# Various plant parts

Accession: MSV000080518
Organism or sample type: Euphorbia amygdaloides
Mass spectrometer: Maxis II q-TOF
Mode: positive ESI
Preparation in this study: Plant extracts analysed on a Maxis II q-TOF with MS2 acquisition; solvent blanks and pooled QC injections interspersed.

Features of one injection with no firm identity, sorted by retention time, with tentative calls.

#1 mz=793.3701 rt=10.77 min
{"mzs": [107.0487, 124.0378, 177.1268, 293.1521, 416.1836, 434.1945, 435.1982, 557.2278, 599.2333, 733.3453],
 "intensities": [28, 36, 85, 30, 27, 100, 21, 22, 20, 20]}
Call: Neutral losses: C2H4O2 to 733.3453. Low-mass fragments fit 107.0487 C7H7O+. No formula scored well. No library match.

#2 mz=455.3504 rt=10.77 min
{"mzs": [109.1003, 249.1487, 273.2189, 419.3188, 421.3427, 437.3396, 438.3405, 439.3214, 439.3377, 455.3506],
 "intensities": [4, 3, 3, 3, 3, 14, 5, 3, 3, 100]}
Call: The ion is C30H47O3+.

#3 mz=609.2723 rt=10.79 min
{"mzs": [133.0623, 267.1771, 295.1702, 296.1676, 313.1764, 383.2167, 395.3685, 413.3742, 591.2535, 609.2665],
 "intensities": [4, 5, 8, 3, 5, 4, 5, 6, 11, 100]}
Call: No formula scored well. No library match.

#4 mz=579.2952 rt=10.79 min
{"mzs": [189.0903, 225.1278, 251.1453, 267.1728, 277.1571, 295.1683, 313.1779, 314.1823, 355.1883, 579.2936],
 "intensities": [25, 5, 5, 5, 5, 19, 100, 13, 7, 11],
 "label": ["C12H13O2+", "", "", "C19H23O+", "C20H21O+", "C20H23O2+", "C20H25O3+", "", "C22H27O4+", "C34H43O8+ (precursor)"]}
Call: Ion formula probably C34H43O8+.

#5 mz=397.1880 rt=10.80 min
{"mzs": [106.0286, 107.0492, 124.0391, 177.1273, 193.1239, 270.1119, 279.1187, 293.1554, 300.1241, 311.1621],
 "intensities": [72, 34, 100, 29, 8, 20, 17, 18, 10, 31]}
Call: Low-mass fragments fit 124.0391 C6H6NO2+, 107.0492 C7H7O+. No formula scored well. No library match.

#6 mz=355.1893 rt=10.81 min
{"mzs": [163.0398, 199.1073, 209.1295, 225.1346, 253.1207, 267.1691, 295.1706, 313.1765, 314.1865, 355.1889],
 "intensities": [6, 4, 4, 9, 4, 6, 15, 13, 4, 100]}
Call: Ion formula probably C22H27O4+.

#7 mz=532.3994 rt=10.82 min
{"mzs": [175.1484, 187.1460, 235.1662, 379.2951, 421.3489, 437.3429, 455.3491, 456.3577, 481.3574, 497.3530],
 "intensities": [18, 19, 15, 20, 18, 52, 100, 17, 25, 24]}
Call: Ion formula probably C32H54NO5+. A better scan would help confirm this.

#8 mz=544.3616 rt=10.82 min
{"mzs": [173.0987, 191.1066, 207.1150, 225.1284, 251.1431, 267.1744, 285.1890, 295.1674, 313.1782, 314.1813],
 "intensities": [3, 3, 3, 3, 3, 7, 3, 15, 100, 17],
 "label": ["", "", "", "", "", "", "", "C20H23O2+", "C20H25O3+", ""]}
Call: Ion formula probably C32H50NO6+.

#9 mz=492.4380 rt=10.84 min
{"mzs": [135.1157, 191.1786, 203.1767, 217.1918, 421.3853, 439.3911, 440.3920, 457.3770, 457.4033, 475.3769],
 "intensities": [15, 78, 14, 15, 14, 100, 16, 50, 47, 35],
 "label": ["C10H15+", "C14H23+", "", "", "", "C31H51O+", "", "", "C31H53O2+", ""]}
Call: Ion formula probably C31H58NO3+. A better scan would help confirm this.

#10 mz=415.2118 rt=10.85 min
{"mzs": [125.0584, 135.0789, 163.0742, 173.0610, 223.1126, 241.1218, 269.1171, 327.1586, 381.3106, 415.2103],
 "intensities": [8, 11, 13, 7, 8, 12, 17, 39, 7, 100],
 "label": ["C7H9O2+", "C9H11O+", "C10H11O2+", "", "", "C16H17O2+", "", "C20H23O4+", "", "C24H31O6+ (precursor)"]}
Call: C24H31O6+; most likely C24H30O6 as [M+H]+. No structure assigned.

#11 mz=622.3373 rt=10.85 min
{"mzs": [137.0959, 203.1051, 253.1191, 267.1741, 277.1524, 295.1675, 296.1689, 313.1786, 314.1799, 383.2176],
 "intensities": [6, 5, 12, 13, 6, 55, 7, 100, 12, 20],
 "label": ["C9H13O+", "C13H15O2+", "", "C19H23O+", "", "C20H23O2+", "", "C20H25O3+", "", ""]}
Call: Ion formula probably C36H48NO8+.

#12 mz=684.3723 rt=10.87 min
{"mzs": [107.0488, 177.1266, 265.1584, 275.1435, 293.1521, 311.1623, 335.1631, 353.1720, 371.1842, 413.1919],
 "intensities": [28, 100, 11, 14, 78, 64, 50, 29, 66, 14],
 "label": ["C7H7O+", "C12H17O+", "C19H21O+", "", "C20H21O2+", "C20H23O3+", "C22H23O3+", "C22H25O4+", "C22H27O5+", "C24H29O6+"]}
Call: Ion formula probably C38H54NO10+.

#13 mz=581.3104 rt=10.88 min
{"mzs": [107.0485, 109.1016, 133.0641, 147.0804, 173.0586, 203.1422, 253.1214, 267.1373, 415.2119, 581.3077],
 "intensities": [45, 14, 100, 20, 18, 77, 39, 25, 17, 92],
 "label": ["C7H7O+", "", "C9H9O+", "C10H11O+", "C11H9O2+", "C14H19O+", "C17H17O2+", "C18H19O2+", "", "C34H45O8+ (precursor)"]}
Call: Ion formula probably C34H45O8+.

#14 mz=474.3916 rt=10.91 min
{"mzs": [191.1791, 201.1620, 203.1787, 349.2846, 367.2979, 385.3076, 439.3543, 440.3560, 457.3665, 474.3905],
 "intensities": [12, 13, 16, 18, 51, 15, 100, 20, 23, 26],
 "label": ["C14H23+", "C15H21+", "C15H23+", "", "", "C26H41O2+", "C30H47O2+", "", "C30H49O3+", "C30H52NO3+ (precursor)"]}
Call: Ion formula probably C30H52NO3+.

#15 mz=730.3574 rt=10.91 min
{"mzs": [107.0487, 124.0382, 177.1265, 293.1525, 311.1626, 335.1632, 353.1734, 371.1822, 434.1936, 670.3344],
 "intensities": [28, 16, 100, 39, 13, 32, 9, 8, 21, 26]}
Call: Neutral losses: C2H4O2 to 670.3344. Low-mass fragments fit 107.0487 C7H7O+. Candidate ion formulas, none certain: C42H52NO10+ 0.38. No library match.
